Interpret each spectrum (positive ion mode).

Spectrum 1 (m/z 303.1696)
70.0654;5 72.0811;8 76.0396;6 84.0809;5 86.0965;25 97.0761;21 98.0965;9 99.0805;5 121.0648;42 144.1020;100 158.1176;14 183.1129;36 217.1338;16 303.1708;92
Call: Likely formula C17H22N2O3 ([M+H]+, ion C17H23N2O3+). A better scan would help confirm this. Retention 139 s.
Peak formulas, by exact mass: 70.0654 C4H8N+; 72.0811 C4H10N+; 76.0396 C2H6NO2+; 84.0809 C5H10N+; 86.0965 C5H12N+; 97.0761 C5H9N2+; 98.0965 C6H12N+; 121.0648 C8H9O+; 144.1020 C7H14NO2+; 158.1176 C8H16NO2+; 183.1129 C9H15N2O2+; 217.1338 C13H17N2O+; 303.1708 C17H23N2O3+ (precursor)

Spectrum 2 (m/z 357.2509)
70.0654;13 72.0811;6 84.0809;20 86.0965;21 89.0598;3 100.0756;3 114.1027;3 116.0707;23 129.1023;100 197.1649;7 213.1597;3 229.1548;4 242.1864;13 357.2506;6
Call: Tentatively Lys-Leu-Pro, CC(C)CC(NC(=O)C(N)CCCCN)C(=O)N1CCCC1C(=O)O or a related isomer (C17H32N4O4, [M+H]+). Class: Carboxylic acids and derivatives. Retention 139 s.
Chance of each structure for C17H32N4O4 [M+H]+: 11% Lys-Leu-Pro, CC(C)CC(NC(=O)C(N)CCCCN)C(=O)N1CCCC1C(=O)O; 11% Lys-Ile-Pro, CCC(C)C(NC(=O)C(N)CCCCN)C(=O)N1CCCC1C(=O)O; 78% other
Peak formulas, by exact mass: 70.0654 C4H8N+; 72.0811 C4H10N+; 84.0809 C5H10N+; 86.0965 C5H12N+; 116.0707 C5H10NO2+; 129.1023 C6H13N2O+; 197.1649 C11H21N2O+; 229.1548 C11H21N2O3+; 242.1864 C12H24N3O2+; 357.2506 C17H33N4O4+ (precursor)

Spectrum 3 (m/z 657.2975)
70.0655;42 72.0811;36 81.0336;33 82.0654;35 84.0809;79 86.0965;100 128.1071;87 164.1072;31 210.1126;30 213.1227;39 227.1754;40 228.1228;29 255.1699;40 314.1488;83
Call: Fragments with one fitting formula: 164.1072 C10H14NO+, 128.1071 C7H14NO+, 86.0965 C5H12N+, 84.0809 C5H10N+, 82.0654 C5H8N+, 81.0336 C5H5O+, 72.0811 C4H10N+, 70.0655 C4H8N+. Possible markers: 86.0965 (leucine or isoleucine immonium), 84.0809 (lysine or pipecolate immonium), 70.0655 (proline immonium). Retention 139 s.

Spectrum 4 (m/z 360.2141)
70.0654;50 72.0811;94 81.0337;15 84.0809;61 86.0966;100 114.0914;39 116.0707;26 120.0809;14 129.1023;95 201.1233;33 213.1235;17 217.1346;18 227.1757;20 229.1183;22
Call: Best ion formula, uncertain: C16H30N3O6+. A better scan would help confirm this. Retention 139 s.
Chance of each structure for C16H29N3O6 [M+H]+: 22% Glu-Ile-Val, CCC(C)C(NC(=O)C(N)CCC(=O)O)C(=O)NC(C(=O)O)C(C)C; 5% Glu-Leu-Val, CC(C)CC(NC(=O)C(N)CCC(=O)O)C(=O)NC(C(=O)O)C(C)C; 73% other
Peak formulas, by exact mass: 70.0654 C4H8N+; 72.0811 C4H10N+; 81.0337 C5H5O+; 84.0809 C5H10N+; 86.0966 C5H12N+; 114.0914 C6H12NO+; 116.0707 C5H10NO2+; 120.0809 C8H10N+; 129.1023 C6H13N2O+; 201.1233 C9H17N2O3+; 213.1235 C10H17N2O3+; 217.1346 C13H17N2O+; 227.1757 C12H23N2O2+; 229.1183 C10H17N2O4+

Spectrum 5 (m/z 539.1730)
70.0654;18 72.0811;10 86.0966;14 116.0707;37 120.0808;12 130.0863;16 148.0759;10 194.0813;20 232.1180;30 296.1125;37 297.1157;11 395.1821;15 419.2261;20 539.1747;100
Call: Fragments with one fitting formula: 130.0863 C6H12NO2+, 120.0808 C8H10N+, 116.0707 C5H10NO2+, 86.0966 C5H12N+, 72.0811 C4H10N+, 70.0654 C4H8N+. Possible markers: 120.0808 (phenylalanine immonium), 86.0966 (leucine or isoleucine immonium), 70.0654 (proline immonium). Retention 139 s.

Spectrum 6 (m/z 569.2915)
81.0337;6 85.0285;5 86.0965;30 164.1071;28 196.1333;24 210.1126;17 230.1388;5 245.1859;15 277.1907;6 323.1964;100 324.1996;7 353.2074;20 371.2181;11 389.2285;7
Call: Mass differences fit C12H20O10 to 245.1859. Fragments with one fitting formula: 164.1071 C10H14NO+, 86.0965 C5H12N+, 85.0285 C4H5O2+, 81.0337 C5H5O+. Possible markers: 86.0965 (leucine or isoleucine immonium). Retention 140 s.

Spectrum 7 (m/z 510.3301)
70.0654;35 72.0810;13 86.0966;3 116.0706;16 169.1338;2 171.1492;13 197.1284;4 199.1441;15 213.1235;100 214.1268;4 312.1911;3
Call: Tentatively CC(C)C(N)C(=O)NC(C(=O)NC(C(=O)N1CCCC1C(=O)N1CCCC1C(=O)O)C(C)C)C(C)C or a related isomer (C25H43N5O6, [M+H]+). Class: Polypeptides. Retention 140 s.
Chance of each structure for C25H43N5O6 [M+H]+: 66% CC(C)C(N)C(=O)NC(C(=O)NC(C(=O)N1CCCC1C(=O)N1CCCC1C(=O)O)C(C)C)C(C)C; 34% other
Peak formulas, by exact mass: 70.0654 C4H8N+; 72.0810 C4H10N+; 116.0706 C5H10NO2+; 171.1492 C9H19N2O+; 197.1284 C10H17N2O2+; 199.1441 C10H19N2O2+; 213.1235 C10H17N2O3+

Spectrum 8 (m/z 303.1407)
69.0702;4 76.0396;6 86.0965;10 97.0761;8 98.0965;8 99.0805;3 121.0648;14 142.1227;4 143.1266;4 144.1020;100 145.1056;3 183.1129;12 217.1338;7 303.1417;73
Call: Ion formula C12H24NaO7+; adduct and structure open. This ion alone may not settle the call. Retention 141 s.

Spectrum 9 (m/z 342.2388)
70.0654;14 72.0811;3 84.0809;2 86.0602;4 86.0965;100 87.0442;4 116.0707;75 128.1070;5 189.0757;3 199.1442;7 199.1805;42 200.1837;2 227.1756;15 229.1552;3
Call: Tentatively Ile-Ile-Pro, CCC(C)C(N)C(=O)NC(C(=O)N1CCCC1C(=O)O)C(C)CC or a related isomer (C17H31N3O4, [M+H]+). Class: Carboxylic acids and derivatives. Retention 141 s.
Chance of each structure for C17H31N3O4 [M+H]+: 25% Ile-Ile-Pro, CCC(C)C(N)C(=O)NC(C(=O)N1CCCC1C(=O)O)C(C)CC; 8% Ile-Leu-Pro, CCC(C)C(N)C(=O)NC(CC(C)C)C(=O)N1CCCC1C(=O)O; 5% Leu-Ile-Pro, CCC(C)C(NC(=O)C(N)CC(C)C)C(=O)N1CCCC1C(=O)O; 5% Leu-Leu-Pro, CC(C)CC(N)C(=O)NC(CC(C)C)C(=O)N1CCCC1C(=O)O; 57% other
Peak formulas, by exact mass: 70.0654 C4H8N+; 86.0602 C4H8NO+; 86.0965 C5H12N+; 87.0442 C4H7O2+; 116.0707 C5H10NO2+; 128.1070 C7H14NO+; 199.1442 C10H19N2O2+; 199.1805 C11H23N2O+; 227.1756 C12H23N2O2+

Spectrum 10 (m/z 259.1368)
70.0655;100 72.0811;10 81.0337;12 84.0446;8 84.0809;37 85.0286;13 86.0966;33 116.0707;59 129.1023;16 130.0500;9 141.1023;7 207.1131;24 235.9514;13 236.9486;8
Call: Fragments with one fitting formula: 129.1023 C6H13N2O+, 116.0707 C5H10NO2+, 85.0286 C4H5O2+, 81.0337 C5H5O+, 72.0811 C4H10N+, 70.0655 C4H8N+. Possible markers: 70.0655 (proline immonium). Retention 141 s.

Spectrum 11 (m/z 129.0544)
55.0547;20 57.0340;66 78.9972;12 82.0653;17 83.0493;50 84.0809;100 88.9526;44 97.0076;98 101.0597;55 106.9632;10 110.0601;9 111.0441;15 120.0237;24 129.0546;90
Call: Mass differences fit H2O to 111.0441, CO to 101.0597, CH2O2 to 83.0493, C2H2O3 to 55.0547. Fragments with one fitting formula: 111.0441 C6H7O2+, 101.0597 C5H9O2+, 83.0493 C5H7O+, 57.0340 C3H5O+, 55.0547 C4H7+. Retention 142 s.

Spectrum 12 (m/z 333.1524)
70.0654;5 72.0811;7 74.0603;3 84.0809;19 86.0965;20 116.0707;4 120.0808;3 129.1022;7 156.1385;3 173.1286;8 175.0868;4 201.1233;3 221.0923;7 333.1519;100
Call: Fragments with one fitting formula: 173.1286 C8H17N2O2+, 156.1385 C9H18NO+, 129.1022 C6H13N2O+, 120.0808 C8H10N+, 116.0707 C5H10NO2+, 86.0965 C5H12N+, 84.0809 C5H10N+, 74.0603 C3H8NO+, 72.0811 C4H10N+, 70.0654 C4H8N+. Possible markers: 86.0965 (leucine or isoleucine immonium), 84.0809 (lysine or pipecolate immonium), 70.0654 (proline immonium). Retention 142 s.

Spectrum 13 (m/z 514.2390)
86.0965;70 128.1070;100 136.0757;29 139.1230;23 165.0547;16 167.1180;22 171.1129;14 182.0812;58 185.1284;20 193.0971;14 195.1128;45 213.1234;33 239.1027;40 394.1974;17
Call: Likely formula C23H35N3O10 ([M+H]+, ion C23H36N3O10+). Retention 142 s.
Peak formulas, by exact mass: 86.0965 C5H12N+; 128.1070 C7H14NO+; 136.0757 C8H10NO+; 139.1230 C8H15N2+; 165.0547 C9H9O3+; 167.1180 C9H15N2O+; 171.1129 C8H15N2O2+; 182.0812 C9H12NO3+; 185.1284 C9H17N2O2+; 193.0971 C10H13N2O2+; 195.1128 C10H15N2O2+; 213.1234 C10H17N2O3+; 239.1027 C11H15N2O4+; 394.1974 C19H28N3O6+

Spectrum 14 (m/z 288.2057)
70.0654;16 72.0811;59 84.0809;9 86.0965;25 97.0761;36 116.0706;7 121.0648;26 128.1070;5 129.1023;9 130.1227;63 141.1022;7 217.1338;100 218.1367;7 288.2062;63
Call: Fragments with one fitting formula: 141.1022 C7H13N2O+, 130.1227 C7H16NO+, 129.1023 C6H13N2O+, 121.0648 C8H9O+, 97.0761 C5H9N2+, 86.0965 C5H12N+, 84.0809 C5H10N+, 72.0811 C4H10N+, 70.0654 C4H8N+. Possible markers: 86.0965 (leucine or isoleucine immonium), 70.0654 (proline immonium). Retention 142 s.

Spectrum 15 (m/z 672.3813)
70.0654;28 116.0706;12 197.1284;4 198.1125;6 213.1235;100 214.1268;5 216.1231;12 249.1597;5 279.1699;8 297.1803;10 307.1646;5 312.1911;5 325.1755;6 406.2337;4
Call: Likely formula C31H53N5O11 ([M+H]+, ion C31H54N5O11+). This ion alone may not settle the call. Retention 143 s.
Peak formulas, by exact mass: 70.0654 C4H8N+; 116.0706 C5H10NO2+; 198.1125 C10H16NO3+; 213.1235 C10H17N2O3+; 216.1231 C10H18NO4+; 249.1597 C14H21N2O2+; 279.1699 C15H23N2O3+; 297.1803 C15H25N2O4+; 307.1646 C16H23N2O4+; 312.1911 C15H26N3O4+; 325.1755 C16H25N2O5+; 406.2337 C21H32N3O5+

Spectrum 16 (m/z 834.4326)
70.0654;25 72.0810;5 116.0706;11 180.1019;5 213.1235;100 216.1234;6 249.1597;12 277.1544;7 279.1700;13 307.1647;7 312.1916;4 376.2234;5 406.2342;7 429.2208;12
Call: Fragments with one fitting formula: 116.0706 C5H10NO2+, 70.0654 C4H8N+. Possible markers: 70.0654 (proline immonium). Retention 143 s.

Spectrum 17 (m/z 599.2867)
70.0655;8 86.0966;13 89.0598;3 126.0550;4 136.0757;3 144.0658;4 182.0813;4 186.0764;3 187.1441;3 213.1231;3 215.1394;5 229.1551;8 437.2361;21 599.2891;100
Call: Mass differences fit C6H10O5 to 437.2361. Fragments with one fitting formula: 144.0658 C6H10NO3+, 136.0757 C8H10NO+, 126.0550 C6H8NO2+, 89.0598 C4H9O2+, 86.0966 C5H12N+, 70.0655 C4H8N+. Possible markers: 136.0757 (tyrosine immonium), 89.0598 (polyethylene glycol unit), 86.0966 (leucine or isoleucine immonium). Retention 144 s.

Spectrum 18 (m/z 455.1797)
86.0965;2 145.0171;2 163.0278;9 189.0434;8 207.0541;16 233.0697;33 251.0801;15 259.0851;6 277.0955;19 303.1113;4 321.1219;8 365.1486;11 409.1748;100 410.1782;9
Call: Likely metal adduct ion. Retention 144 s.

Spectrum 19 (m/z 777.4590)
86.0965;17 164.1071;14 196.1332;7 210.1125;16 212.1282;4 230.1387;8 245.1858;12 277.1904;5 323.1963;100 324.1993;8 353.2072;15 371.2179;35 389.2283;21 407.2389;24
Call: Fragments with one fitting formula: 164.1071 C10H14NO+, 86.0965 C5H12N+. Possible markers: 86.0965 (leucine or isoleucine immonium). Retention 144 s.

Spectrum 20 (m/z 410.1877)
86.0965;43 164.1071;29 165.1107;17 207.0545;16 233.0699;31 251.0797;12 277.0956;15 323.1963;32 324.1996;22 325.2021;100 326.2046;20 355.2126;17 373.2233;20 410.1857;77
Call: Fragments with one fitting formula: 164.1071 C10H14NO+, 86.0965 C5H12N+. Possible markers: 86.0965 (leucine or isoleucine immonium). Retention 145 s.

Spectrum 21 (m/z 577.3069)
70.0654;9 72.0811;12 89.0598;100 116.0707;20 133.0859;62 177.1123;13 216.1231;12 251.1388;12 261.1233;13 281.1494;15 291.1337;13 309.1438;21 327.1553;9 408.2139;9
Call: Likely formula C24H48O15 ([M+H]+, ion C24H49O15+). A better scan would help confirm this. Retention 145 s.
Chance of each structure for C24H48O15 [M+H]+: 18% OCCOCCOCCOCCOCCOCCOCCOCCOCCOC1OC(CO)C(O)C(O)C1O (in silico); 82% other
Peak formulas, by exact mass: 89.0598 C4H9O2+; 133.0859 C6H13O3+; 177.1123 C8H17O4+

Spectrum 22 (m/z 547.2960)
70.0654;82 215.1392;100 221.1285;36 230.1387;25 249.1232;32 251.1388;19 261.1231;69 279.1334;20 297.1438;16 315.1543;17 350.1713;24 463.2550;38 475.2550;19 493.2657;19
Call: Mass differences fit 3 H2O to 493.2657. Fragments with one fitting formula: 70.0654 C4H8N+. Possible markers: 70.0654 (proline immonium). Tentative formulas, best first: C24H43N4O10+ (score 0.12, explains 100%). Retention 146 s.

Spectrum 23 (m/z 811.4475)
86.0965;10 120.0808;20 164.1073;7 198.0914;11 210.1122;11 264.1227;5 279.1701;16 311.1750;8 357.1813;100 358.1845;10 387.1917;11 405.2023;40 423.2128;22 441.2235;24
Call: Fragments with one fitting formula: 164.1073 C10H14NO+, 120.0808 C8H10N+, 86.0965 C5H12N+. Possible markers: 120.0808 (phenylalanine immonium). Retention 147 s.

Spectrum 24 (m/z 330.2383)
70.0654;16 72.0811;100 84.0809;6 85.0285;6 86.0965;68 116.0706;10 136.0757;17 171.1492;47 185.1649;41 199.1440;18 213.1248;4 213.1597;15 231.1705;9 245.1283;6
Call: Tentatively Val-Val-Ile, CCC(C)C(NC(=O)C(NC(=O)C(N)C(C)C)C(C)C)C(=O)O or a related isomer (C16H31N3O4, [M+H]+). Class: Polypeptides. Retention 148 s.
Chance of each structure for C16H31N3O4 [M+H]+: 21% Val-Val-Ile, CCC(C)C(NC(=O)C(NC(=O)C(N)C(C)C)C(C)C)C(=O)O; 13% Val-Ile-Val, CCC(C)C(NC(=O)C(N)C(C)C)C(=O)NC(C(=O)O)C(C)C; 66% other
Peak formulas, by exact mass: 70.0654 C4H8N+; 72.0811 C4H10N+; 84.0809 C5H10N+; 85.0285 C4H5O2+; 86.0965 C5H12N+; 116.0706 C5H10NO2+; 136.0757 C8H10NO+; 171.1492 C9H19N2O+; 185.1649 C10H21N2O+; 199.1440 C10H19N2O2+; 213.1597 C11H21N2O2+; 231.1705 C11H23N2O3+

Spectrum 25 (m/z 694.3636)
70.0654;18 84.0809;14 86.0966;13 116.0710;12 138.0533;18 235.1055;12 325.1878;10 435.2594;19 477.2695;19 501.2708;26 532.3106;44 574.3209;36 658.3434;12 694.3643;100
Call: Likely formula C31H53N5O11 ([M+Na]+, ion C31H53N5NaO11+). Retention 148 s.
Peak formulas, by exact mass: 70.0654 C4H8N+; 84.0809 C5H10N+; 86.0966 C5H12N+; 116.0710 C5H10NO2+; 138.0533 C5H9NNaO2+; 235.1055 C10H16N2NaO3+; 532.3106 C25H43N5NaO6+; 694.3643 C31H53N5NaO11+ (precursor)

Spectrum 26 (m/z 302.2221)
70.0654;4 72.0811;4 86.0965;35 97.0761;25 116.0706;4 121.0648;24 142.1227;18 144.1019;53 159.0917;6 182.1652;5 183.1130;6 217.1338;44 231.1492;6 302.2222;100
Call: Fragments with one fitting formula: 159.0917 C10H11N2+, 142.1227 C8H16NO+, 121.0648 C8H9O+, 97.0761 C5H9N2+, 86.0965 C5H12N+, 72.0811 C4H10N+, 70.0654 C4H8N+. Possible markers: 86.0965 (leucine or isoleucine immonium). Retention 149 s.

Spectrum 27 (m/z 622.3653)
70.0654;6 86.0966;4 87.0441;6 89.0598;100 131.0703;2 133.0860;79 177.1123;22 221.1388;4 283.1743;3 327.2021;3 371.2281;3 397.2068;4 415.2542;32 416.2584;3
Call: Likely formula C26H52O15 ([M+NH4]+, ion C26H56NO15+). Class: Organooxygen compounds. Retention 150 s.
Chance of each structure for C26H52O15 [M+NH4]+: 10% CC1OC(OCCOCCOCCOCCOCCOCCOCCOCCOCCOCCO)C(O)C(O)C1O (in silico); 3% OCCOCCOCCOCCOCCOCCOCCOCCOCCOCCOC1CC(O)C(O)C(CO)O1 (in silico); 87% other
Peak formulas, by exact mass: 87.0441 C4H7O2+; 89.0598 C4H9O2+; 133.0860 C6H13O3+; 177.1123 C8H17O4+; 221.1388 C10H21O5+; 415.2542 C18H39O10+

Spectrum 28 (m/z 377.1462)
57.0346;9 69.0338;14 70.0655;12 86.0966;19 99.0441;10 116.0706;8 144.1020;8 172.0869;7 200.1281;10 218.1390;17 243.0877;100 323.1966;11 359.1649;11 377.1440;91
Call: [M+H]+ of C17H20N4O6, probably Riboflavin, Cc1cc2nc3c(=O)[nH]c(=O)nc-3n(CC(O)C(O)C(O)CO)c2cc1C. Class: Pteridines and derivatives. Retention 150 s.
Chance of each structure for C17H20N4O6 [M+H]+: 80% Riboflavin, Cc1cc2nc3c(=O)[nH]c(=O)nc-3n(CC(O)C(O)C(O)CO)c2cc1C; 5% Cc1cc2nc3[nH]c(=O)n(CC(O)C(O)C(O)CO)c(=O)c3nc2cc1C; 5% Cc1cccc2c1nc1c(=O)n(C)c(=O)nc-1n2CC(O)C(O)C(O)CO; 4% Cc1cc2nc(-c3nnco3)c(=O)n(CC(O)C(O)C(O)CO)c2cc1C; 6% other
Peak formulas, by exact mass: 69.0338 C4H5O+; 70.0655 C4H8N+; 86.0966 C5H12N+; 99.0441 C5H7O2+; 116.0706 C5H10NO2+; 144.1020 C7H14NO2+; 172.0869 C10H10N3+; 243.0877 C12H11N4O2+ from *n1c2nc(=O)[nH]c(=O)c-2nc2cc(C)c(C)cc21; 377.1440 C17H21N4O6+ (precursor)

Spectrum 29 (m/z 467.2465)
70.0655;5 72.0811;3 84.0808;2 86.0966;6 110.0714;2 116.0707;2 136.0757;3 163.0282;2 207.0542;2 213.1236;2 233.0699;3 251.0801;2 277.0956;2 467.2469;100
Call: Fragments with one fitting formula: 136.0757 C8H10NO+, 116.0707 C5H10NO2+, 86.0966 C5H12N+, 84.0808 C5H10N+, 72.0811 C4H10N+, 70.0655 C4H8N+. Possible markers: 136.0757 (tyrosine immonium), 86.0966 (leucine or isoleucine immonium), 84.0808 (lysine or pipecolate immonium). Retention 151 s.

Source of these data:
Organism or sample type: Homo sapiens
Instrument: Q Exactive
Study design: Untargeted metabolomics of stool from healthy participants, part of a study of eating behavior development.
Method: C18 RP-UHPLC, Q Exactive, positive mode
Material: stool
Clinical group: healthy
Extract: ethanol-water (9:1)
Data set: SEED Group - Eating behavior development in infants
